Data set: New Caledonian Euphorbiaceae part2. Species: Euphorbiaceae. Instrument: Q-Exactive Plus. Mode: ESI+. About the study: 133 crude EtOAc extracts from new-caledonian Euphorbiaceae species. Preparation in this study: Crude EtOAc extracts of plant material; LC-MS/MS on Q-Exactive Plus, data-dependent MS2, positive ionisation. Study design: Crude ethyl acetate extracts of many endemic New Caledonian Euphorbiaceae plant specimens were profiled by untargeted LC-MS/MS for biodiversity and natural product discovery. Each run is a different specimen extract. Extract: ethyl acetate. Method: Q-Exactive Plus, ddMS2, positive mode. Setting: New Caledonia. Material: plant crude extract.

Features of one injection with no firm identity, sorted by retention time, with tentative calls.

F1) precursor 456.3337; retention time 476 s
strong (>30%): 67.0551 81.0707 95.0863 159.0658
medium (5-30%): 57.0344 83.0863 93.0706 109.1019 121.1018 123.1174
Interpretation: By mass alone: 123.1174 C9H15+, 109.1019 C8H13+, 95.0863 C7H11+, 93.0706 C7H9+, 83.0863 C6H11+, 81.0707 C6H9+, 67.0551 C5H7+, 57.0344 C3H5O+. No formula scored well. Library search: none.

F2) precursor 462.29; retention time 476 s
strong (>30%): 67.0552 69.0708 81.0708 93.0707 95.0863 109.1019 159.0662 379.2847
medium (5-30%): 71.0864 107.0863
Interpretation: By mass alone: 109.1019 C8H13+, 107.0863 C8H11+, 95.0863 C7H11+, 93.0707 C7H9+, 81.0708 C6H9+, 71.0864 C5H11+, 69.0708 C5H9+, 67.0552 C5H7+. No formula scored well. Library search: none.

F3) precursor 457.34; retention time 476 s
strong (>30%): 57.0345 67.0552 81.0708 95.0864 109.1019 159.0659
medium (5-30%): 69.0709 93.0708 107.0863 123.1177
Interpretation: By mass alone: 123.1177 C9H15+, 109.1019 C8H13+, 107.0863 C8H11+, 95.0864 C7H11+, 93.0708 C7H9+, 81.0708 C6H9+, 69.0709 C5H9+, 67.0552 C5H7+, 57.0345 C3H5O+. No formula scored well. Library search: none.

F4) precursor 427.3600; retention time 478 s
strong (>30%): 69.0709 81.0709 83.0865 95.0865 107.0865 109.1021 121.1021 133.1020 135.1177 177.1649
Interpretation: By mass alone: 135.1177 C10H15+, 109.1021 C8H13+, 107.0865 C8H11+, 95.0865 C7H11+, 83.0865 C6H11+, 81.0709 C6H9+, 69.0709 C5H9+. No formula scored well. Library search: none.

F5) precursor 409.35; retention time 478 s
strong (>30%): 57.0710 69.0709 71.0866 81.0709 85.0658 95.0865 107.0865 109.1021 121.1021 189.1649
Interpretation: By mass alone: 109.1021 C8H13+, 107.0865 C8H11+, 95.0865 C7H11+, 85.0658 C5H9O+, 81.0709 C6H9+, 71.0866 C5H11+, 69.0709 C5H9+, 57.0710 C4H9+. No formula scored well. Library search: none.

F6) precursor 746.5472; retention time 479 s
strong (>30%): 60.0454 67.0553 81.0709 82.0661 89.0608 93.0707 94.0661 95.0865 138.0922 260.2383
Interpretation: By mass alone: 138.0922 C8H12NO+, 95.0865 C7H11+, 94.0661 C6H8N+, 93.0707 C7H9+, 89.0608 C4H9O2+, 82.0661 C5H8N+, 81.0709 C6H9+, 67.0553 C5H7+, 60.0454 C2H6NO+. Possible markers: 89.0608 (polyethylene glycol unit). No formula scored well. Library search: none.

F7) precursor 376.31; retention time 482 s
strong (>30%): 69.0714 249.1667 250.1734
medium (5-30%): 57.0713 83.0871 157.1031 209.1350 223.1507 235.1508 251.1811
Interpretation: Ion formula probably C28H39+. What was isolated is the M+1 isotope of that ion.

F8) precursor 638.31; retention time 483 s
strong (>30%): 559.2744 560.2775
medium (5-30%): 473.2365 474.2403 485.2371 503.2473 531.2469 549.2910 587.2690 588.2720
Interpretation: No formula scored well. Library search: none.

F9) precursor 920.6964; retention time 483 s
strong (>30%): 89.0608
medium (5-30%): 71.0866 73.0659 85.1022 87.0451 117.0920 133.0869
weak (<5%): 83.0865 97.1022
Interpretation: By mass alone: 117.0920 C6H13O2+, 89.0608 C4H9O2+, 87.0451 C4H7O2+, 85.1022 C6H13+, 73.0659 C4H9O+, 71.0866 C5H11+. Possible markers: 89.0608 (polyethylene glycol unit). No formula scored well. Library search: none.

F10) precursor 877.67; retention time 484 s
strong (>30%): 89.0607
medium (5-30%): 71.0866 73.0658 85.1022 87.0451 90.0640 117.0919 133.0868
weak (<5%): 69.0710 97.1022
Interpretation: By mass alone: 117.0919 C6H13O2+, 89.0607 C4H9O2+, 87.0451 C4H7O2+, 85.1022 C6H13+, 73.0658 C4H9O+, 71.0866 C5H11+. Possible markers: 89.0607 (polyethylene glycol unit). No formula scored well. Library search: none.

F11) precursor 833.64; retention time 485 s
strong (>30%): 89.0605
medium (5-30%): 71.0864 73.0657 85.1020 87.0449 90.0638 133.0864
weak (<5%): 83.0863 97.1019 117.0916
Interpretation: [M+NH4]+ of C42H86O14; a weak lead is CCCCCCCCCCCCCCCCOCCOCCOCCOCCOCCOCCOCCOCCOCCOCCOCCOCCOCCO or something close to it. Class: Organooxygen compounds. What was isolated is the M+1 isotope of that ion.

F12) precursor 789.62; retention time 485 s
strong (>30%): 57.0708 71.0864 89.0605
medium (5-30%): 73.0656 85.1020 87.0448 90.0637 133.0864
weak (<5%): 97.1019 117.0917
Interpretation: By mass alone: 89.0605 C4H9O2+, 87.0448 C4H7O2+, 85.1020 C6H13+, 73.0656 C4H9O+, 71.0864 C5H11+, 57.0708 C4H9+. Possible markers: 89.0605 (polyethylene glycol unit). No formula scored well. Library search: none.

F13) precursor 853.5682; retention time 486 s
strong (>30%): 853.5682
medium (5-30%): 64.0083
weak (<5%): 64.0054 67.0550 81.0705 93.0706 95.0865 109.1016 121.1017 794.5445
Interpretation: By mass alone: 109.1016 C8H13+, 95.0865 C7H11+, 93.0706 C7H9+, 81.0705 C6H9+, 67.0550 C5H7+. No formula scored well. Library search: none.

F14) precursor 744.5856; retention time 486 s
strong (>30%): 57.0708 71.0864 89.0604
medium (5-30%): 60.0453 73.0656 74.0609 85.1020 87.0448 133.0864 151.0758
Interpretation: By mass alone: 89.0604 C4H9O2+, 87.0448 C4H7O2+, 85.1020 C6H13+, 74.0609 C3H8NO+, 73.0656 C4H9O+, 71.0864 C5H11+, 60.0453 C2H6NO+, 57.0708 C4H9+. Possible markers: 89.0604 (polyethylene glycol unit). No formula scored well. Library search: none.

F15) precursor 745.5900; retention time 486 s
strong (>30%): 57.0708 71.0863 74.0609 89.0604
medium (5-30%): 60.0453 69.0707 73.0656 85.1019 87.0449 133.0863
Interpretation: Ion formula probably C38H82NO12+. What was isolated is the M+1 isotope of that ion.
